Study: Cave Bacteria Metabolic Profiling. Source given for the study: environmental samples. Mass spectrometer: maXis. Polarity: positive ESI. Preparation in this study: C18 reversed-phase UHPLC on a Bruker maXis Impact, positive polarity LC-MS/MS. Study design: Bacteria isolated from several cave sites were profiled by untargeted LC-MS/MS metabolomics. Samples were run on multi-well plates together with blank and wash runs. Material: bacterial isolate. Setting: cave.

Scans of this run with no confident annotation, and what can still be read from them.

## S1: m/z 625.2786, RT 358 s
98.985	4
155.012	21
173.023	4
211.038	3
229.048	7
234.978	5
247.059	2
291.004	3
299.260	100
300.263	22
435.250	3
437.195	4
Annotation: Likely formula C24H50O14P2 ([M+H]+, ion C24H51O14P2+).
Fragment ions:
- m/z 98.985 H4O4P+
- m/z 299.260 C18H35O3+
Candidates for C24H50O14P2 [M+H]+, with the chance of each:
- CCC(C)CCCCCCCCCCC(=O)OCC(O)COP(=O)(O)OCC(O)COP(=O)(O)OCC(O)CO (in silico) (9%)
- CCCCCCCCCCCCCCC(=O)OCC(O)COP(=O)(O)OCC(O)COP(=O)(O)OCC(O)CO (in silico) (5%)
- CC(C)CCCCCCCCCCCC(=O)OCC(O)COP(=O)(O)OCC(O)COP(=O)(O)OCC(O)CO (in silico) (4%)
- none of these (82%)

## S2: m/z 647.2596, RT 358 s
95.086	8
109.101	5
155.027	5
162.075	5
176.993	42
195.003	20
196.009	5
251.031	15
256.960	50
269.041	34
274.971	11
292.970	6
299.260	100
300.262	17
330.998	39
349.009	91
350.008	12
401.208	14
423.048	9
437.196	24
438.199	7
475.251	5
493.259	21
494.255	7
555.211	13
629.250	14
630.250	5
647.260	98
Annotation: Likely formula C24H50O14P2 ([M+Na]+, ion C24H50NaO14P2+).
Fragment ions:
- m/z 95.086 C7H11+
- m/z 109.101 C8H13+
- m/z 195.003 C3H9NaO6P+
- m/z 299.260 C18H35O3+
- m/z 401.208 C18H35NaO6P+
- m/z 423.048 C11H21O13P2+
- m/z 629.250 C24H48NaO13P2+ (H2O lost)
- m/z 647.260 precursor
Candidates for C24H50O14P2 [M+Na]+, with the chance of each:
- CCC(C)CCCCCCCCCCC(=O)OCC(O)COP(=O)(O)OCC(O)COP(=O)(O)OCC(O)CO (in silico) (7%)
- CCCCCCCCCCCCCCC(=O)OCC(O)COP(=O)(O)OCC(O)COP(=O)(O)OCC(O)CO (in silico) (3%)
- none of these (90%)

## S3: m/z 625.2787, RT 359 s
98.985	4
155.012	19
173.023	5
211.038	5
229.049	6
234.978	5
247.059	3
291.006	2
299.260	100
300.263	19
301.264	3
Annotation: Best ion formula, uncertain: C24H51O14P2+.
Fragment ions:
- m/z 98.985 H4O4P+
- m/z 299.260 C18H35O3+

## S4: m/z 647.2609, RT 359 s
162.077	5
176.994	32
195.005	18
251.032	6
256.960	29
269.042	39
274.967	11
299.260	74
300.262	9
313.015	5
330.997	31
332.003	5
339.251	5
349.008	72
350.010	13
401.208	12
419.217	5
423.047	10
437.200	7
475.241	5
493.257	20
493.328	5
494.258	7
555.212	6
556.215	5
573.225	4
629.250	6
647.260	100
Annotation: Likely formula C24H50O14P2 ([M+Na]+, ion C24H50NaO14P2+).
Fragment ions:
- m/z 299.260 C18H35O3+
- m/z 401.208 C18H35NaO6P+
- m/z 629.250 C24H48NaO13P2+ (H2O lost)
- m/z 647.260 precursor
Candidates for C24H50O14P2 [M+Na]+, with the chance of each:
- CCC(C)CCCCCCCCCCC(=O)OCC(O)COP(=O)(O)OCC(O)COP(=O)(O)OCC(O)CO (in silico) (7%)
- CCCCCCCCCCCCCCC(=O)OCC(O)COP(=O)(O)OCC(O)COP(=O)(O)OCC(O)CO (in silico) (3%)
- none of these (90%)

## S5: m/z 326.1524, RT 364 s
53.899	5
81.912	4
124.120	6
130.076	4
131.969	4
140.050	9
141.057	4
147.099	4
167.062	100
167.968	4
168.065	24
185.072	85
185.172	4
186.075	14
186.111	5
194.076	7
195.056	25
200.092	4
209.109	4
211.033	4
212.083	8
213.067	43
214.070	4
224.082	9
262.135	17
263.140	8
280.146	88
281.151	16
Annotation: Likely formula C18H19N3O3 ([M+H]+, ion C18H20N3O3+). This scan alone may not settle the call.
Fragment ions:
- m/z 140.050 C10H6N+ (C8H14N2O3 lost)
- m/z 167.062 C11H7N2+ (C7H13NO3 lost)
- m/z 185.072 C11H9N2O+ (C7H11NO2 lost)
- m/z 195.056 C12H7N2O+ (C6H13NO2 lost)
- m/z 209.109 C14H13N2+ (C4H7NO3 lost)
- m/z 212.083 C12H10N3O+ (C6H10O2 lost)
- m/z 213.067 C12H9N2O2+ (C6H11NO lost)
- m/z 224.082 C13H10N3O+ (C5H10O2 lost)
- m/z 262.135 C17H16N3+ (CH2O2 + H2O lost)
- m/z 280.146 C17H18N3O+ (CH2O2 lost)

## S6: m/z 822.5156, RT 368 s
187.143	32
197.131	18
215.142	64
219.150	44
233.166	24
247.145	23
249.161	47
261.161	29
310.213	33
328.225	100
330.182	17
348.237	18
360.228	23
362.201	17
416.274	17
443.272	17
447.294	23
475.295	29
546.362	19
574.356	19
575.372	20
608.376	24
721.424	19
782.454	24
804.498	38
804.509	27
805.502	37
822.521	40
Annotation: Likely formula C44H67N7O8 ([M+H]+, ion C44H68N7O8+). Class: Carboxylic acids and derivatives. This scan alone may not settle the call.
Fragment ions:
- m/z 197.131 C15H17+
- m/z 219.150 C13H19N2O+
- m/z 233.166 C14H21N2O+
- m/z 247.145 C14H19N2O2+
- m/z 249.161 C14H21N2O2+
- m/z 261.161 C15H21N2O2+
- m/z 804.498 C44H66N7O7+ (H2O lost)
- m/z 804.509 C44H66N7O7+ (H2O lost)
- m/z 822.521 precursor

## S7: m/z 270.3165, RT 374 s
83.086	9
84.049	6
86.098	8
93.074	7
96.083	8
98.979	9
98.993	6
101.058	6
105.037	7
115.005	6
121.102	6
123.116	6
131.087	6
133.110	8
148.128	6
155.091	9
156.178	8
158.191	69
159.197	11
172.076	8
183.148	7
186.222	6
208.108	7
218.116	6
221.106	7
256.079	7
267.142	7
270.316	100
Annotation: Best ion formula, uncertain: C18H40N+. Class: Organonitrogen compounds.
Fragment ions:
- m/z 83.086 C6H11+ (C12H29N lost)
- m/z 158.191 C10H24N+ (C8H16 lost)
- m/z 186.222 C12H28N+ (C6H12 lost)
- m/z 270.316 precursor
Candidates, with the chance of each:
- N,N-dimethylhexadecan-1-amine, CCCCCCCCCCCCCCCCN(C)C as [M+H]+ (6%)
- Dimethyldioctylammonium, CCCCCCCC[N+](C)(C)CCCCCCCC as [M]+ (5%)
- none of these (89%)

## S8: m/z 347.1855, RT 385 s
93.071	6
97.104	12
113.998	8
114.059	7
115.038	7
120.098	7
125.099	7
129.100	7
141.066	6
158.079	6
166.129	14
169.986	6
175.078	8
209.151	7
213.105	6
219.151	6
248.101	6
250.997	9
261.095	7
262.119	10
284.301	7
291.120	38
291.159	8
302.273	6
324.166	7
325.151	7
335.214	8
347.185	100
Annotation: Best ion formula, uncertain: C18H28NaO5+. This ion alone may not settle the call.

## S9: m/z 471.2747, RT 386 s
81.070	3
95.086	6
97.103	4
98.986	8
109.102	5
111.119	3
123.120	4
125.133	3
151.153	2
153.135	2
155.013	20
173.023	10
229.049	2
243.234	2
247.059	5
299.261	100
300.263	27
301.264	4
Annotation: Tentatively the lipid LPG 15:0 (C21H43O9P, [M+H]+).
Fragment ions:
- m/z 95.086 C7H11+
- m/z 97.103 C7H13+
- m/z 98.986 H4O4P+
- m/z 109.102 C8H13+
- m/z 299.261 C18H35O3+ (C3H9O6P lost)

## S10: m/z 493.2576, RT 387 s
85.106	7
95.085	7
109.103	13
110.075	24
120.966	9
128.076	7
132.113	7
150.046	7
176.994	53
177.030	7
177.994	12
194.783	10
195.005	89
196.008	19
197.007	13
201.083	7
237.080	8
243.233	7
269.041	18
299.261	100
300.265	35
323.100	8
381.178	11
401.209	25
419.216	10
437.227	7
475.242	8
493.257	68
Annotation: Tentatively the lipid LPG 15:0 (C21H43O9P, [M+Na]+). This scan alone may not settle the call.
Fragment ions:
- m/z 109.103 C8H13+
- m/z 243.233 C15H31O2+
- m/z 299.261 C18H35O3+ (C3H8NaO6P lost)
- m/z 475.242 C21H41NaO8P+ (H2O lost)
- m/z 493.257 precursor

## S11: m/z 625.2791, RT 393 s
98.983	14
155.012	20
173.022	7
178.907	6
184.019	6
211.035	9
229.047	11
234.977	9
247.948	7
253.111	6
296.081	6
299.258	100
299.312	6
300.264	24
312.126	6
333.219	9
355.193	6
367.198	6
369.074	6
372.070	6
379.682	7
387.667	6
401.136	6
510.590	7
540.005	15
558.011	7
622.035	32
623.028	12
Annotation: Likely formula C24H50O14P2 ([M+H]+, ion C24H51O14P2+). This scan alone may not settle the call.
Fragment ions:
- m/z 98.983 H4O4P+
- m/z 211.035 C6H12O6P+
- m/z 253.111 C10H23O3P2+
- m/z 299.258 C18H35O3+
- m/z 355.193 C15H31O9+
- m/z 367.198 C16H31O9+
- m/z 369.074 C9H23O11P2+
- m/z 401.136 C11H31O11P2+

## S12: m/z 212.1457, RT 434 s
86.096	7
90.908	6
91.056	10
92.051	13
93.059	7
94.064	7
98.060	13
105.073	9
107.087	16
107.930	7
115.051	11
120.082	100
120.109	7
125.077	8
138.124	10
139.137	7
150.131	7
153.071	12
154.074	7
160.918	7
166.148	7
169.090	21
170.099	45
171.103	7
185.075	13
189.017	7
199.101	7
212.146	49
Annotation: Likely formula C15H17N ([M+H]+, ion C15H18N+). This scan alone may not settle the call.
Fragment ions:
- m/z 86.096 C5H12N+ (C10H6 lost)
- m/z 91.056 C7H7+ (C8H11N lost)
- m/z 92.051 C6H6N+ (C9H12 lost)
- m/z 94.064 C6H8N+ (C9H10 lost)
- m/z 107.087 C8H11+ (C7H7N lost)
- m/z 120.082 C8H10N+ (C7H8 lost)
- m/z 153.071 C12H9+ (C3H9N lost)
- m/z 212.146 precursor

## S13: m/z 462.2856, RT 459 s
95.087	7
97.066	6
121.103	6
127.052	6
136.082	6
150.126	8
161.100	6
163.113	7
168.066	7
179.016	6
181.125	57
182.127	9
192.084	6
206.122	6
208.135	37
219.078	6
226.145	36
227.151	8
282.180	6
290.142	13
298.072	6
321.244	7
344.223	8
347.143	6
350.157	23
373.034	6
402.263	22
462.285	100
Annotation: Mass differences fit C2H4O2 to 402.263. Low-mass fragments fit 121.103 C9H13+, 95.087 C7H11+.

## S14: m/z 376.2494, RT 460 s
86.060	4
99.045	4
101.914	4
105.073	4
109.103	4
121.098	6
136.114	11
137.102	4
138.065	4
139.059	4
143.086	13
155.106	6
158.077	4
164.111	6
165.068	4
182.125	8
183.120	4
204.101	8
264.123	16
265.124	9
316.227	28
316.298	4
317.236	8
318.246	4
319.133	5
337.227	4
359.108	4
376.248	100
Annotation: Best ion formula, uncertain: C22H34NO4+.
Fragment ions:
- m/z 86.060 C4H8NO+
- m/z 99.045 C5H7O2+
- m/z 136.114 C9H14N+
- m/z 143.086 C11H11+
- m/z 155.106 C9H15O2+
- m/z 204.101 C12H14NO2+ (C10H20O2 lost)
- m/z 264.123 C14H18NO4+ (C8H16 lost)
- m/z 316.227 C20H30NO2+ (C2H4O2 lost)
- m/z 318.246 C20H32NO2+ (C2H2O2 lost)
- m/z 376.248 precursor

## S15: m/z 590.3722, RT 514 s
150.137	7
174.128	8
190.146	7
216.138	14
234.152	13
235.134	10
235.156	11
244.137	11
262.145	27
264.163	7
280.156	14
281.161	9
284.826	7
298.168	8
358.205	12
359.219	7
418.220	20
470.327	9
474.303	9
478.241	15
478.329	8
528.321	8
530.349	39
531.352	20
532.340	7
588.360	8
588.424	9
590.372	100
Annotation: Mass differences fit C2H4O2 to 530.349. Candidate ion formulas, none certain: C33H52NO8+ (score 0.12, explains 87%).

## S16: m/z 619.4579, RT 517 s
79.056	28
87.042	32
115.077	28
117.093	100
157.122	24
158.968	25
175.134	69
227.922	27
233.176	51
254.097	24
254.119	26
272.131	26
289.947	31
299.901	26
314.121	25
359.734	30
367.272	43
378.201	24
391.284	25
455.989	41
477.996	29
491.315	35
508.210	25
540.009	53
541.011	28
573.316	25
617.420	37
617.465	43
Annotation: Low-mass fragments fit 117.093 C6H13O2+, 87.042 C4H7O2+, 79.056 C6H7+.

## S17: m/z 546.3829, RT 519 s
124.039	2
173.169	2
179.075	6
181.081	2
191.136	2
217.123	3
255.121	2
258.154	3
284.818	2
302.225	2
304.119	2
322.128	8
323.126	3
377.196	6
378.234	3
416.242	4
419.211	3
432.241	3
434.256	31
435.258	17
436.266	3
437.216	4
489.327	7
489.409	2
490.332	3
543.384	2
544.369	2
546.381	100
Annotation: Candidate ion formulas, none certain: C32H52NO6+ (score 0.10, explains 73%).

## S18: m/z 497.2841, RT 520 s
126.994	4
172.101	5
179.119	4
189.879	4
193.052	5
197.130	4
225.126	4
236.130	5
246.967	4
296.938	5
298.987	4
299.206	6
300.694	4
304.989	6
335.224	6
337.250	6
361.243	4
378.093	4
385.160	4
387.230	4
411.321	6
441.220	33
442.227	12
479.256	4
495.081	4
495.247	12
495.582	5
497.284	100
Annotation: Best ion formula, uncertain: C28H43NaO4P+. This ion alone may not settle the call.

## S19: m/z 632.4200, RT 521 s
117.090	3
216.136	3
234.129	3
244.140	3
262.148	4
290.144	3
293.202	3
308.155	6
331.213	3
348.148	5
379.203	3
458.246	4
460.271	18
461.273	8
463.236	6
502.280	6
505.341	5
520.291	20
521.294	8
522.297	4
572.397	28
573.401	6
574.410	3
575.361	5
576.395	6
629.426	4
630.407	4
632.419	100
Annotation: Best ion formula, uncertain: C34H59NNaO8+. This scan alone may not settle the call.
Fragment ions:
- m/z 117.090 C6H13O2+
- m/z 234.129 C17H16N+
- m/z 460.271 C24H39NNaO6+ (C10H20O2 lost)
- m/z 463.236 C23H36NaO8+ (C11H23N lost)
- m/z 502.280 C26H41NNaO7+ (C8H18O lost)
- m/z 520.291 C26H43NNaO8+ (C8H16 lost)
- m/z 575.361 C31H52NaO8+ (C3H7N lost)
- m/z 576.395 C33H54NO7+ (CH5NaO lost)
- m/z 632.419 precursor
